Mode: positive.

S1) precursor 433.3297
strong (>30%): 109.1011 [C8H13+] 119.0856 [C9H11+] 121.0982 133.1016 [C10H13+] 135.1176 [C10H15+] 145.1024 147.1174 [C11H15+] 157.1017 [C12H13+] 159.1179 161.1327 [C12H17+] 163.1494 173.1317 [C13H17+] 197.1319 [C15H17+] 199.1444 201.1622 [C15H21+] 213.1639 [C16H21+] 255.2065 395.2956 397.3090 [C27H41O2+ (loss of 2 H2O)] 398.3076 413.3059
medium (5-30%): 95.0867 105.0709 [C8H9+] 175.1107 [C12H15O+] 175.1466 [C13H19+] 177.1187 183.1145 217.1595 [C15H21O+] 223.1621 249.1899 271.2043 [C19H27O+] 297.2242 299.2365 [C21H31O+] 379.2955 396.2979 415.3228 [C27H43O3+ (loss of H2O)]
Interpretation: Composition C27H45O4+; not identified further. Class: Steroids and steroid derivatives. (p = 1.00). Retention 5.6 min.
Candidates, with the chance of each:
  3beta,4beta-dihydroxycholest-5-en-26-oate, CC(CCCC(C)C1CCC2C3CC=C4C(O)C(O)CCC4(C)C3CCC12C)C(=O)O as [M+H]+ (0.09)
  3beta,7alpha-Dihydroxy-5-cholestenoate, CC(CCCC(C)C1CCC2C3C(O)C=C4CC(O)CCC4(C)C3CCC12C)C(=O)O as [M+H]+ (0.08)
  CC(CCCC(C)C1CC(O)C2C3C(O)CC4CC(O)CCC4(C)C3CCC12C)C(=O)O as [M+H-H2O]+ (0.04)
  other (0.79)

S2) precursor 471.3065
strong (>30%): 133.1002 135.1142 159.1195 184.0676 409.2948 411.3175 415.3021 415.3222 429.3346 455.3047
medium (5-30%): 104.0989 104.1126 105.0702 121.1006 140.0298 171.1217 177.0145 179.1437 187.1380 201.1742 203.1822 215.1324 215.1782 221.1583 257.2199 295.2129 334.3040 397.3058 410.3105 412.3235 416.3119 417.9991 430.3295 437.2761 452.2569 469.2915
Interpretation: Composition C27H44NaO5+; not identified further. A better scan would help confirm this. Some main peaks are unassigned, so the spectrum may be mixed. Retention 5.7 min.

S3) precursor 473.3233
strong (>30%): 411.3234 [C26H44NaO2+ (loss of CH2O3)] 429.3310 [C26H46NaO3+ (loss of CO2)] 455.3139 [C27H44NaO4+ (loss of H2O)] 473.3205 [C27H46NaO5+ (precursor)]
medium (5-30%): 412.3219 415.3110 430.3338 453.2637 456.3137 471.2736
weak (<5%): 163.1171 200.1553 411.1981 411.2404 427.3263 431.3355 437.3118 457.3152
Interpretation: Best ion formula, uncertain: C27H46NaO5+. A better scan would help confirm this. (p = 0.78). Retention 5.7 min.
Candidates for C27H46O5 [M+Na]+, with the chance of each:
  trihydroxycholestanoic acid, CC(CCCC(C)C1CCC2C3C(O)CC4CC(O)CCC4(C)C3CC(O)C12C)C(=O)O (0.24)
  other (0.76)

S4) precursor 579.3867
strong (>30%): 141.0194 385.3452 [C27H45O+]
medium (5-30%): 95.0813 105.0699 [C8H9+] 109.1003 [C8H13+] 121.1012 [C9H13+] 133.1008 [C10H13+] 135.1159 [C10H15+] 147.1167 [C11H15+] 149.1309 159.0273 161.1317 [C12H17+] 163.1476 [C12H19+] 175.1484 [C13H19+] 187.1498 189.1653 191.1823 201.1669 203.1781 [C15H23+] 215.1785 [C16H23+] 217.1961 [C16H25+] 221.1905 [C15H25O+] 229.1974 235.2062 [C16H27O+] 243.2101 [C18H27+] 244.2151 257.2261 [C19H29+] 258.2290 303.2628 367.3335 [C27H43+] 368.3336 383.3288 [C27H43O+] 386.3459 543.3580 561.3770 [C33H53O7+ (loss of H2O)]
weak (<5%): 107.0805
Interpretation: Best ion formula, uncertain: C33H55O8+. (p = 0.66). Retention 5.8 min.
Candidates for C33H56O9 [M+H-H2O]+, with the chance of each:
  CC(CO)CCCC(C)C1CCC2C3C(O)CC4CC(OC5OC(C(=O)O)C(O)C(O)C5O)CCC4(C)C3CCC12C (in silico) (0.07)
  CC(CCCC(C)C1CCC2C3C(O)CC4CC(O)CCC4(C)C3CCC12C)COC1OC(C(=O)O)C(O)C(O)C1O (in silico) (0.03)
  other (0.90)

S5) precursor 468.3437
strong (>30%): 104.1072 [C5H14NO+] 184.0728 [C5H15NO4P+] 415.3161 468.3437 [C23H51NO6P+ (precursor)]
medium (5-30%): 95.0896 101.0599 [C5H9O2+] 105.1103 121.1015 [C9H13+] 124.9994 [C2H6O4P+] 135.1132 147.1151 161.1365 163.1464 175.1427 185.0762 189.1650 201.1661 203.1818 215.1796 [C16H23+] 243.2034 253.1748 257.2213 279.1926 334.2474 397.3075 [C20H46O5P+ (loss of C3H5NO)] 416.3219 443.2802
weak (<5%): 107.0849 [C8H11+] 119.0811 166.0637 173.1240 229.1984 265.1930 [C13H30O3P+] 319.2269
Interpretation: Tentatively the lipid LPC O-15:0 (C23H50NO6P, [M+H]+). (p = 0.63). Retention 5.8 min.

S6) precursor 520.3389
strong (>30%): 184.0745 [C12H10NO+]
medium (5-30%): 104.1049 124.9997 [C2H6O4P+] 135.1183 146.9838 147.1172 [C11H15+] 161.1300 185.0702 201.1586 215.1781 [C16H23+] 313.2685 337.2702 350.2683 [C21H36NO3+] 383.3239 384.3318 401.3407 402.3419 437.3033 [C22H46O6P+ (loss of C4H5NO)] 459.2533
weak (<5%): 109.0976 203.1811 314.2762 366.3236 419.2923 [C22H44O5P+] 520.3451 [C26H51NO7P+ (precursor)]
Interpretation: Tentatively the lipid LPC 18:2 (C26H50NO7P, [M+H]+). (p = 0.59). Retention 5.8 min.

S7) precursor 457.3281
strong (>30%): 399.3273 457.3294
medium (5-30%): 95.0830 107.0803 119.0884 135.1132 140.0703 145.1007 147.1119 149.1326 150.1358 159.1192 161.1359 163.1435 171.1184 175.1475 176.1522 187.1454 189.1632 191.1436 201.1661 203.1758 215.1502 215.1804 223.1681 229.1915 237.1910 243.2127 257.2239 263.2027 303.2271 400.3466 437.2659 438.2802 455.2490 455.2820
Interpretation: Best ion formula, uncertain: C27H46NaO4+. Retention 5.9 min.

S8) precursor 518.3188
strong (>30%): 104.1069 [C5H14NO+] 313.2701 459.2481 [C21H41NaO7P+ (loss of C3H9N)]
medium (5-30%): 135.1158 [C10H15+] 146.9806 149.1314 [C11H17+] 161.1328 [C12H17+] 175.1505 184.0696 203.1758 215.1752 229.1951 [C17H25+] 243.2067 257.2259 [C19H29+] 314.2769 365.3172 [C20H46O3P+] 383.3309 384.3378 401.3356 402.3374 457.2690 [C22H43NaO6P+ (loss of C2H7NO)] 459.1318 460.2514
weak (<5%): 107.0808 109.1009 [C8H13+] 147.1144 187.1556 255.2075 273.2231 366.3207 383.2635 457.2207 458.2657 [C21H42NNaO6P+ (loss of C3H8O)]
Interpretation: Probably LPC 16:0, C24H50NO7P, as [M+Na]+. (p = 0.89). Retention 5.9 min.

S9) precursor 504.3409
strong (>30%): 445.2669 [C21H43NaO6P+ (loss of C3H9N)]
medium (5-30%): 104.1076 [C5H14NO+] 146.9806 443.2498 446.2719 504.3364 [C24H52NNaO6P+ (precursor)]
Interpretation: Tentatively the lipid LPC O-16:0 (C24H52NO6P, [M+Na]+). (p = 0.62). Retention 6.0 min.

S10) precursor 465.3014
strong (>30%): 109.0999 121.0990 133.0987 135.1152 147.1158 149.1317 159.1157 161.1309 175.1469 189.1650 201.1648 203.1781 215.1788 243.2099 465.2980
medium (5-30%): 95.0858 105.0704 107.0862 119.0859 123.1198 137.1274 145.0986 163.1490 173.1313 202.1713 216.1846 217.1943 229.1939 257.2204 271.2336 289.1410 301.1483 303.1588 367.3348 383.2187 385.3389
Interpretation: Fragments with one fitting formula: 163.1490 C12H19+, 149.1317 C11H17+, 119.0859 C9H11+, 107.0862 C8H11+, 105.0704 C8H9+, 95.0858 C7H11+. Retention 6.1 min.

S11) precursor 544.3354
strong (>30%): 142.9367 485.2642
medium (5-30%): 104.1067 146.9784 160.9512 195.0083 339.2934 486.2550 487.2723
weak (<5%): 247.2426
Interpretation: Best ion formula, uncertain: C26H52NNaO7P+. Some main peaks are unassigned, so the spectrum may be mixed. Retention 6.1 min.

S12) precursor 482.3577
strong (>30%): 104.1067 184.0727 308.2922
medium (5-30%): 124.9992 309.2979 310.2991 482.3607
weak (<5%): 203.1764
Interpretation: Composition C24H53NO6P+; not identified further. Retention 6.2 min.

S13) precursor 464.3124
strong (>30%): 292.2979 [C20H38N+] 293.3025
medium (5-30%): 98.9817 105.0755 107.0854 [C8H11+] 109.1013 [C8H13+] 133.0997 135.1120 140.0425 140.0606 145.1044 147.1136 149.1324 [C11H17+] 151.1506 155.0103 [C3H8O5P+] 159.1215 161.1315 [C12H17+] 173.1293 184.0751 [C12H10NO+] 187.1506 189.1612 201.1645 [C15H21+] 203.1832 215.1739 243.2147 253.2104 273.1044 289.1437 310.3064 311.3045 329.1766 343.1827 367.3446 390.2768 [C20H41NO4P+ (loss of C3H6O2)] 446.3114 464.3153 [C23H47NO6P+ (precursor)]
Interpretation: Tentatively the lipid LPE O-18:2 (C23H46NO6P, [M+H]+). (p = 0.50). Retention 6.2 min.

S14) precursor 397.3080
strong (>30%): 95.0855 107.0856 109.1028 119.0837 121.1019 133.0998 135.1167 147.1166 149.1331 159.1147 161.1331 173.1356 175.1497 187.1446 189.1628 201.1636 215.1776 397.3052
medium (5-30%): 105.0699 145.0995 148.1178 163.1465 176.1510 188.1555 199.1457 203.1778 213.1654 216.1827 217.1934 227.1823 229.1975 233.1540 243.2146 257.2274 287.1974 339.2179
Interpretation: Fragments with one fitting formula: 161.1331 C12H17+, 149.1331 C11H17+, 147.1166 C11H15+, 135.1167 C10H15+, 121.1019 C9H13+, 107.0856 C8H11+, 105.0699 C8H9+, 95.0855 C7H11+. Retention 6.3 min.

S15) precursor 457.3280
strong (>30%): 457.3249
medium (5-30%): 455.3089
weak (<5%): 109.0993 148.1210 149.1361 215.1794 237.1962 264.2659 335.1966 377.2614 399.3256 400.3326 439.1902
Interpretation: Best ion formula, uncertain: C27H46NaO4+. Another ion of the same compound would help confirm this. Retention 6.4 min.

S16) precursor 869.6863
strong (>30%): 399.3241 [C27H43O2+]
medium (5-30%): 215.1807 [C16H23+] 243.2086 [C18H27+] 397.3090 [C27H41O2+] 400.3258
Interpretation: Best ion formula, uncertain: C54H93O8+. (p = 0.86). Retention 6.4 min.
Candidates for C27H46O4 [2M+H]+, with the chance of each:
  3beta,7beta-Dihydroxy-5beta-cholestan-26-oic acid, CC(CCCC(C)C1CCC2C3C(O)CC4CC(O)CCC4(C)C3CCC12C)C(=O)O (0.30)
  other (0.70)

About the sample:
Source given for the study: animalia
Mass spectrometer: maXis
Preparation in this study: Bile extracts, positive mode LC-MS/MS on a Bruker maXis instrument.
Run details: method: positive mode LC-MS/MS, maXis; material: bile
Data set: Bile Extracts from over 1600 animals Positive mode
